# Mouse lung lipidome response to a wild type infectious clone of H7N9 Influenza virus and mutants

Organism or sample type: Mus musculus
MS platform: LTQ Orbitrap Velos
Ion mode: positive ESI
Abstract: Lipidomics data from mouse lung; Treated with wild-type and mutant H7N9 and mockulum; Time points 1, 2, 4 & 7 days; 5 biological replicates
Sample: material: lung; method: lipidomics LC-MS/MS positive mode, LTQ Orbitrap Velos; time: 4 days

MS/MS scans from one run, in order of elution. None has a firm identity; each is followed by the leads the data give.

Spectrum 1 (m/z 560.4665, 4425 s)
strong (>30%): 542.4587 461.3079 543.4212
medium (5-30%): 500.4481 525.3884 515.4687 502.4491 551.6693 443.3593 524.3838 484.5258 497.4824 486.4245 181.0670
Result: Best ion formula, uncertain: C35H62NO4+.

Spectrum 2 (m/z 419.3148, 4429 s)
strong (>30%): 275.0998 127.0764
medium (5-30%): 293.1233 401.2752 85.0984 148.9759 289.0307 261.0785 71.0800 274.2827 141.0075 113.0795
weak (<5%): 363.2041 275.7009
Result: Composition C26H43O4+; not identified further. This scan alone may not settle the call. Much of the strong signal is not assigned to this ion.

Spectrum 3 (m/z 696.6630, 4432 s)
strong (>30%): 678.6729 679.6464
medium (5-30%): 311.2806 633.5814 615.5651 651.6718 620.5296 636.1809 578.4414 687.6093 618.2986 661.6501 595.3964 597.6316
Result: Best ion formula, uncertain: C47H86NO2+. This scan alone may not settle the call.

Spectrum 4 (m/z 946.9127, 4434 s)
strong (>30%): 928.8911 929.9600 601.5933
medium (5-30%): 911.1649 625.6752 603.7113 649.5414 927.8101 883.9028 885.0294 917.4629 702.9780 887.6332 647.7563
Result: Best ion formula, uncertain: C61H120NO5+. This scan alone may not settle the call.

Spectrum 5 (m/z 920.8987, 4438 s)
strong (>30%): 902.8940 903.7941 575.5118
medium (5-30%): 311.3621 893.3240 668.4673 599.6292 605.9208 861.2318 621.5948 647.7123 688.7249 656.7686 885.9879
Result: Best ion formula, uncertain: C59H118NO5+.

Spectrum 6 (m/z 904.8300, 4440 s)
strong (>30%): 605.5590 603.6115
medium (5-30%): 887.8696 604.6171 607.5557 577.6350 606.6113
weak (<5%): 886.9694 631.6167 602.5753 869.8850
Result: Composition C57H110NO6+; not identified further. This scan alone may not settle the call.

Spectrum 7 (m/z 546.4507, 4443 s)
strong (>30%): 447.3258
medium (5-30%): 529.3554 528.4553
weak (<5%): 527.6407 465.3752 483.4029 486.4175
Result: Best ion formula, uncertain: C34H60NO4+. This scan alone may not settle the call. Much of the strong signal is not assigned to this ion.

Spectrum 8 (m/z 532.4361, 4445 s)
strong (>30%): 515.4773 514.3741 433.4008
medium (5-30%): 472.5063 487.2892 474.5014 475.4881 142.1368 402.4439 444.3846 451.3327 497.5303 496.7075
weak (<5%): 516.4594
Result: Best ion formula, uncertain: C33H58NO4+. This scan alone may not settle the call. Much of the strong signal is not assigned to this ion.

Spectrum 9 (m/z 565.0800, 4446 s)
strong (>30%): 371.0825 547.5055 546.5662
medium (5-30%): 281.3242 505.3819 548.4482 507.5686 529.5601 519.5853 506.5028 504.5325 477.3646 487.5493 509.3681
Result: Best ion formula, uncertain: C16H27N2O16P2+. This scan alone may not settle the call.

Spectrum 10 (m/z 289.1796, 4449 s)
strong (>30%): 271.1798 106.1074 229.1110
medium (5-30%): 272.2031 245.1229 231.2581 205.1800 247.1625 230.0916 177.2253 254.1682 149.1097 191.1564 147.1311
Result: Best ion formula, uncertain: C18H25O3+. This scan alone may not settle the call. Much of the strong signal is not assigned to this ion.

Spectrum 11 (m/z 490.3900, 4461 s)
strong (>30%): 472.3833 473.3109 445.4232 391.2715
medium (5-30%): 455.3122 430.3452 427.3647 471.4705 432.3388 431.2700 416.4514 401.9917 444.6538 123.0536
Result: Best ion formula, uncertain: C30H52NO4+. This scan alone may not settle the call.

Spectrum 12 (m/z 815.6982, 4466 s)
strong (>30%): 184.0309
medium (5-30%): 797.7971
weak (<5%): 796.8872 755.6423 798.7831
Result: Probably SM 42:1;O2, C47H95N2O6P, as [M+H]+. (p = 0.79)

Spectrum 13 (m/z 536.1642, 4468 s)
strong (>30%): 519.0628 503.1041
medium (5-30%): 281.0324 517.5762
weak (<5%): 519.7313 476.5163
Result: Likely siloxane background ion. This scan alone may not settle the call. (p = 0.93)

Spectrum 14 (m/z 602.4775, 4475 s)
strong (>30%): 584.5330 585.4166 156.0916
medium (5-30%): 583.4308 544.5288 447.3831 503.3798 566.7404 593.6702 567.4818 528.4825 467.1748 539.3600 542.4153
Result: Best ion formula, uncertain: C37H64NO5+. This scan alone may not settle the call.

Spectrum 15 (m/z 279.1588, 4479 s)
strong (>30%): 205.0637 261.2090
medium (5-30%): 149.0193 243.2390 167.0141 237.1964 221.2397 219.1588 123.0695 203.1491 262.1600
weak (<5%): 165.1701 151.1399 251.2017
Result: Composition C16H23O4+; not identified further. This scan alone may not settle the call. Much of the strong signal is not assigned to this ion.

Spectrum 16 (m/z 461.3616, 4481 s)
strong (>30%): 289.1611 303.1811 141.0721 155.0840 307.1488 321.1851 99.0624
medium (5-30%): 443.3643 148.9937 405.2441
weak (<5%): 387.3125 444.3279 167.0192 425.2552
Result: Composition C29H49O4+; not identified further. This scan alone may not settle the call. Much of the strong signal is not assigned to this ion.

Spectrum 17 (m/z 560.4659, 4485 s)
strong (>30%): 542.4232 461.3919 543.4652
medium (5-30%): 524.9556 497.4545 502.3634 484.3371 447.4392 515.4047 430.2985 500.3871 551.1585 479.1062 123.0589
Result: Composition C35H62NO4+; not identified further. This scan alone may not settle the call. Much of the strong signal is not assigned to this ion.

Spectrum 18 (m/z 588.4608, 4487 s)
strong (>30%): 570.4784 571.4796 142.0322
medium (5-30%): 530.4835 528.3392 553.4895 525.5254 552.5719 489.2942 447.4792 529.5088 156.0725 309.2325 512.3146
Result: Best ion formula, uncertain: C36H62NO5+. This scan alone may not settle the call. Much of the strong signal is not assigned to this ion.

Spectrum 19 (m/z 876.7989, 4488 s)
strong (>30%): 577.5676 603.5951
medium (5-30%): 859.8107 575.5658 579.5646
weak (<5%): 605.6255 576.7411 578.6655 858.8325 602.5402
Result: Best ion formula, uncertain: C55H106NO6+.

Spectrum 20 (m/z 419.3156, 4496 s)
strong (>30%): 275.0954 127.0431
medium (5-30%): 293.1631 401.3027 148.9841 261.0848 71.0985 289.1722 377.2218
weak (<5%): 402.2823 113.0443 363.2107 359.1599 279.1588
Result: Best ion formula, uncertain: C26H43O4+. Much of the strong signal is not assigned to this ion.

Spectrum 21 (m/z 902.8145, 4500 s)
strong (>30%): 603.6071 [C41H79O2+]
medium (5-30%): 885.8716 601.5707 605.6105 884.8365
weak (<5%): 602.6094 604.4917 [C37H66NO5+] 867.9744 629.6787
Result: C57H108NO6+; most likely C57H104O6 as [M+NH4]+. No structure assigned. This scan alone may not settle the call. (p = 0.85)

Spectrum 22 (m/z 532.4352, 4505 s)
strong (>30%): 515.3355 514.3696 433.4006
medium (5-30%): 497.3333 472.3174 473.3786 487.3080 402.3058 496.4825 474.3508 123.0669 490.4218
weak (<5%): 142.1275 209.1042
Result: Best ion formula, uncertain: C33H58NO4+. This scan alone may not settle the call. Much of the strong signal is not assigned to this ion.

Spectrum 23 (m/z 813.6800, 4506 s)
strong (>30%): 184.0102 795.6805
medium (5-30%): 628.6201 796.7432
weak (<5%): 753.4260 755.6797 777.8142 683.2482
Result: Best ion formula, uncertain: C47H94N2O6P+. This scan alone may not settle the call.

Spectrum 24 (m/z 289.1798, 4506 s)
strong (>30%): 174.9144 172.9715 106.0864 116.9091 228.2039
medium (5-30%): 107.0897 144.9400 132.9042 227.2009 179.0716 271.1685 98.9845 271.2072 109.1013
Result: Best ion formula, uncertain: C18H25O3+. This scan alone may not settle the call. Much of the strong signal is not assigned to this ion.

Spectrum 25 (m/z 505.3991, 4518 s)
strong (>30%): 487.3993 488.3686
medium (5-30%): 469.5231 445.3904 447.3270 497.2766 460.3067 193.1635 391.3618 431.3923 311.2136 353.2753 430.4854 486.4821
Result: Best ion formula, uncertain: C30H53N2O4+. This scan alone may not settle the call.

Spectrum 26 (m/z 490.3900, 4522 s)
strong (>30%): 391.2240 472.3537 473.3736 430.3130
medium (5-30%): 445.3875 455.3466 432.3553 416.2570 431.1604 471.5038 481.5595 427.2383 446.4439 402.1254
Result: Best ion formula, uncertain: C30H52NO4+. This scan alone may not settle the call.

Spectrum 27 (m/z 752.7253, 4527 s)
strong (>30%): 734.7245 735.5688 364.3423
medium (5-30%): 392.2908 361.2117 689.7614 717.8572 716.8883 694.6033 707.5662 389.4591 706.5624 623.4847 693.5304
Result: Best ion formula, uncertain: C51H94NO2+.

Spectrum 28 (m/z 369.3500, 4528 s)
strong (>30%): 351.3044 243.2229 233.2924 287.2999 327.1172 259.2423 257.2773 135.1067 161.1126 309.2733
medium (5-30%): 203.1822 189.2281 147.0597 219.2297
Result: Best ion formula, uncertain: C27H45+. This scan alone may not settle the call. Much of the strong signal is not assigned to this ion.

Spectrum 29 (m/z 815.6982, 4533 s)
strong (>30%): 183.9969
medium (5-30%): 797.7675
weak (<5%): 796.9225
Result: Best ion formula, uncertain: C47H96N2O6P+. Much of the strong signal is not assigned to this ion.
